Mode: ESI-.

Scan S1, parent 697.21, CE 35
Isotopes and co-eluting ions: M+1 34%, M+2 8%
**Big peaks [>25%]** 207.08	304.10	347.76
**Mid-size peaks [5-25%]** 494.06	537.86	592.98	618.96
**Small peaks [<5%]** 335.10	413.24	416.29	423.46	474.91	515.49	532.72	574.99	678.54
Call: Tentative composition C32H37N6O8S2-. Another ion of the same compound would help confirm this. Retention 151 s.

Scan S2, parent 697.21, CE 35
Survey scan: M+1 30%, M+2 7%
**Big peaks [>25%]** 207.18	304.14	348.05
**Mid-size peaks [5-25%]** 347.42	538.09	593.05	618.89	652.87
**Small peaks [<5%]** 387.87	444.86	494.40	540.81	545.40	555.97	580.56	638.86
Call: Tentatively Ampicillin, CC1(C)SC2C(NC(=O)C(N)c3ccccc3)C(=O)N2C1C(=O)O or a related isomer (C16H19N3O4S, [2M-H]-). Another ion of the same compound would help confirm this. Estimated probability 0.56. Retention 180 s.

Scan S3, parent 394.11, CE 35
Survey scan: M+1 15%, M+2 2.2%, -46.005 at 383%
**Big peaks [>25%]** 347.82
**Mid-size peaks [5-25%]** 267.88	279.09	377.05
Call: Tentative composition C17H20N3O6S-. Another ion of the same compound would help confirm this. Retention 176 s.

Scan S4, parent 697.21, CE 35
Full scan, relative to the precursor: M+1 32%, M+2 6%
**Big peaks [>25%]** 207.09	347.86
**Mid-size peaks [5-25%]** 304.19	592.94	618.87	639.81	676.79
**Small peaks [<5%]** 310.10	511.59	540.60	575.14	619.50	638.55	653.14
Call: Tentative composition C32H37N6O8S2-. Another ion of the same compound would help confirm this. Retention 185 s.

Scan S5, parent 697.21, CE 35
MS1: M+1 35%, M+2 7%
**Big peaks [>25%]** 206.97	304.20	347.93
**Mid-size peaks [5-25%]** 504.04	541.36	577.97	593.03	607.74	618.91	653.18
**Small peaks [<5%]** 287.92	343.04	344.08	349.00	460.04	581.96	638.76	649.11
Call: Tentatively Ampicillin, CC1(C)SC2C(NC(=O)C(N)c3ccccc3)C(=O)N2C1C(=O)O or a related isomer (C16H19N3O4S, [2M-H]-). Another ion of the same compound would help confirm this. Estimated probability 0.65. Retention 148 s.

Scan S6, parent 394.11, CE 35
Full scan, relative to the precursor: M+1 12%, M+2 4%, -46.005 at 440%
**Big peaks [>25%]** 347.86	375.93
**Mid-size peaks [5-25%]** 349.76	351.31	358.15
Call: Tentative composition C17H20N3O6S-. Another ion of the same compound would help confirm this. Retention 147 s.

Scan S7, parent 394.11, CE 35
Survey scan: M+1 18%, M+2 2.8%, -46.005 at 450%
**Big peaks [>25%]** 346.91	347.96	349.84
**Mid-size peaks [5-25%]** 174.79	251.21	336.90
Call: Tentative composition C17H20N3O6S-. Another ion of the same compound would help confirm this. Retention 154 s.

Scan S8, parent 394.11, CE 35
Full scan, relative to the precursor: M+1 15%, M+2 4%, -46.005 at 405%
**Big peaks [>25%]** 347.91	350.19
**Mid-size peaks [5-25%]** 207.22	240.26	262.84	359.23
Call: Tentative composition C17H20N3O6S-. Another ion of the same compound would help confirm this. Retention 183 s.

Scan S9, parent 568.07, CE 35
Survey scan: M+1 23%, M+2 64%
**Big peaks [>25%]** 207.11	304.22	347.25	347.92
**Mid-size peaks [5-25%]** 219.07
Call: Tentatively Rebeccamycin, COC1C(CO)OC(n2c3c(Cl)cccc3c3c4c(c5c6cccc(Cl)c6[nH]c5c32)C(O)=NC4=O)C(O)C1O (C27H21Cl2N3O7, [M-H]-). Retention 151 s.

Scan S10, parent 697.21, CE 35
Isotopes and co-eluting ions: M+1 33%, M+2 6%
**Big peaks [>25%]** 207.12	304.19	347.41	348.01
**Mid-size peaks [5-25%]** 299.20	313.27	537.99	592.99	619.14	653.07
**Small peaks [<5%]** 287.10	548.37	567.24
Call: Tentatively Ampicillin, CC1(C)SC2C(NC(=O)C(N)c3ccccc3)C(=O)N2C1C(=O)O or a related isomer (C16H19N3O4S, [2M-H]-). Another ion of the same compound would help confirm this. Estimated probability 0.59. Retention 149 s.

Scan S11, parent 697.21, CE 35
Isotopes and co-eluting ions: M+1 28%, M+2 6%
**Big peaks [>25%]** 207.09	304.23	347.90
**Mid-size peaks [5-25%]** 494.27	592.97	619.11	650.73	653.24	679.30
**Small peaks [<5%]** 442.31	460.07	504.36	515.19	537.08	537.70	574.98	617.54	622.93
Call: Tentative composition C32H37N6O8S2-. Another ion of the same compound would help confirm this. Retention 176 s.

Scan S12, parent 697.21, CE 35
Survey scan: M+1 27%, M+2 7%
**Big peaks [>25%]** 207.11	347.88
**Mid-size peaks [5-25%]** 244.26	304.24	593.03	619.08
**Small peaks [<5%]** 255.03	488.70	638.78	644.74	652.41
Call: Tentative composition C32H37N6O8S2-. Another ion of the same compound would help confirm this. Retention 144 s.

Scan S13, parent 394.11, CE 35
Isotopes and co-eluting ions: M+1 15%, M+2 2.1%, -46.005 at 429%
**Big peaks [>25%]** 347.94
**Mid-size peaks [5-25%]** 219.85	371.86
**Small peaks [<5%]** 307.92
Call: Tentative composition C17H20N3O6S-. Another ion of the same compound would help confirm this. Retention 181 s.

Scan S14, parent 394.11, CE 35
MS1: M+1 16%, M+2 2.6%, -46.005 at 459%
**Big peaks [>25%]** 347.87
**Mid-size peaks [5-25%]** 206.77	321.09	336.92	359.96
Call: Tentative composition C17H20N3O6S-. Another ion of the same compound would help confirm this. Retention 137 s.

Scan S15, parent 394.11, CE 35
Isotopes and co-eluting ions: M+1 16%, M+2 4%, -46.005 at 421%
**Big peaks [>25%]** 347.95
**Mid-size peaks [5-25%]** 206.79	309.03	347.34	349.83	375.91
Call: Tentative composition C17H20N3O6S-. Another ion of the same compound would help confirm this. Retention 179 s.

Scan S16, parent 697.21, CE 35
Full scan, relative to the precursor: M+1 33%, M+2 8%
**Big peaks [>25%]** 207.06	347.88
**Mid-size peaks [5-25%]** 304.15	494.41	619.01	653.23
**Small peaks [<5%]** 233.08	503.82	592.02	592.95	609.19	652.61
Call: Tentative composition C32H37N6O8S2-. Another ion of the same compound would help confirm this. Retention 153 s.

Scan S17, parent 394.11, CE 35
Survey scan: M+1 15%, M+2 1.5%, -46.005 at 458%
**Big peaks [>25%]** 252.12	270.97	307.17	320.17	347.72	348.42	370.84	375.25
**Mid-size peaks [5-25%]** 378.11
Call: Tentative composition C17H20N3O6S-. Another ion of the same compound would help confirm this. Retention 141 s.

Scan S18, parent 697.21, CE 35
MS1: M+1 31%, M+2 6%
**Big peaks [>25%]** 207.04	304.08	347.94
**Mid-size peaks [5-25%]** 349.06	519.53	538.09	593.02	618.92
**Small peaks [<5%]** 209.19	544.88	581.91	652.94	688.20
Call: Tentatively Ampicillin, CC1(C)SC2C(NC(=O)C(N)c3ccccc3)C(=O)N2C1C(=O)O or a related isomer (C16H19N3O4S, [2M-H]-). Another ion of the same compound would help confirm this. Estimated probability 0.58. Retention 138 s.

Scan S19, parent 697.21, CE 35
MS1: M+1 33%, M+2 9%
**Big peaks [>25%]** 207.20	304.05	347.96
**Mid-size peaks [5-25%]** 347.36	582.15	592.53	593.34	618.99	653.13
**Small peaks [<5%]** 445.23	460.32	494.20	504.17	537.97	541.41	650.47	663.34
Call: Tentatively Ampicillin, CC1(C)SC2C(NC(=O)C(N)c3ccccc3)C(=O)N2C1C(=O)O or a related isomer (C16H19N3O4S, [2M-H]-). Another ion of the same compound would help confirm this. Estimated probability 0.56. Retention 181 s.

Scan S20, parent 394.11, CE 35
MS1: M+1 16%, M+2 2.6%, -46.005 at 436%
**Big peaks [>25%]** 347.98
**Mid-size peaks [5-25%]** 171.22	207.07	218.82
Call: Tentative composition C17H20N3O6S-. Another ion of the same compound would help confirm this. Retention 153 s.

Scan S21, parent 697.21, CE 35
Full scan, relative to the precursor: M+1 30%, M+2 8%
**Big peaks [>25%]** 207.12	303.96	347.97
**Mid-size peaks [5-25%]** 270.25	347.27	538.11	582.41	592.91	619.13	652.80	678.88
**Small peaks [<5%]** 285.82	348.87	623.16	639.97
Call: Tentatively Ampicillin, CC1(C)SC2C(NC(=O)C(N)c3ccccc3)C(=O)N2C1C(=O)O or a related isomer (C16H19N3O4S, [2M-H]-). Another ion of the same compound would help confirm this. Estimated probability 0.55. Retention 178 s.

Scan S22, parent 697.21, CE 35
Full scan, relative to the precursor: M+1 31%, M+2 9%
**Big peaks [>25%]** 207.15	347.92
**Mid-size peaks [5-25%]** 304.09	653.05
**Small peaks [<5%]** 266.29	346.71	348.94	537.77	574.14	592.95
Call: Tentative composition C32H37N6O8S2-. Another ion of the same compound would help confirm this. Retention 137 s.

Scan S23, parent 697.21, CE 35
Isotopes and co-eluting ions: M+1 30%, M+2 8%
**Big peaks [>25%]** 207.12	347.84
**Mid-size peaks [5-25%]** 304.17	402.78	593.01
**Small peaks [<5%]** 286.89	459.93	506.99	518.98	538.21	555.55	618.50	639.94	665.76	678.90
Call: Tentative composition C32H37N6O8S2-. Another ion of the same compound would help confirm this. Retention 146 s.

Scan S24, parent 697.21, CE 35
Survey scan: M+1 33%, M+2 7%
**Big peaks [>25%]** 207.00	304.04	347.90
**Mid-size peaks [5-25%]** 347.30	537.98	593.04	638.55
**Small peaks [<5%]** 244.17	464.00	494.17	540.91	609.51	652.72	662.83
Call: Tentative composition C32H37N6O8S2-. Another ion of the same compound would help confirm this. Retention 140 s.

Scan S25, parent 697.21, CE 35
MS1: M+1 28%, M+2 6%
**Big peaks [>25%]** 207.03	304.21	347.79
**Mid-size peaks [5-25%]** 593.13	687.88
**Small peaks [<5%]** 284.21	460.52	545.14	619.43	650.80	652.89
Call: Tentative composition C32H37N6O8S2-. Another ion of the same compound would help confirm this. Retention 142 s.

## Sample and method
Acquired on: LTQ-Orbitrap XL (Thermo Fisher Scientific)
Sample: a blank or control run
Study: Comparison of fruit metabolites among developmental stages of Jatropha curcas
